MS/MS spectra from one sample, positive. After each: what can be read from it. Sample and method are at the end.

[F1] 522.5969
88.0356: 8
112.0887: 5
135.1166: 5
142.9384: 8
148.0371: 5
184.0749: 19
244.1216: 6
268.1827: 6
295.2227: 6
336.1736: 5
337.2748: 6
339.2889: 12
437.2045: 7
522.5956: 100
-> Low-mass fragments fit 135.1166 C10H15+. No confident formula. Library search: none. Retention time: 358 s.

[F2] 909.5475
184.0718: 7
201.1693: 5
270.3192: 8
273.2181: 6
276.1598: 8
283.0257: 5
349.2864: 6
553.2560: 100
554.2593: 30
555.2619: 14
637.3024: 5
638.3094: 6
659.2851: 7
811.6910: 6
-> A weak lead: PI 38:4, C47H83O13P, [M+Na]+. This ion alone may not settle the call. Retention time: 524 s.
Assigned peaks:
- 273.2181 C17H30NaO+

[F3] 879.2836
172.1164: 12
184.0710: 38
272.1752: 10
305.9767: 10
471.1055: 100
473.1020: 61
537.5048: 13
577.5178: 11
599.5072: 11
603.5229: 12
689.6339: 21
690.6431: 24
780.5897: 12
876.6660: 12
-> No confident formula. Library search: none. Retention time: 577 s.

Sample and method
Species named by the depositors: Pseudomonas aeruginosa group
Instrument: maXis
Study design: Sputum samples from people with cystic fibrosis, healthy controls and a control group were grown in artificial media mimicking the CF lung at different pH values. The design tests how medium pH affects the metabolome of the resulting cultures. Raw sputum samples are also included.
This injection: material: sputum culture in artificial CF medium; health: cystic fibrosis; setting: pH 5
Project: WinCF pH Experiments
Keywords: cystic fibrosis
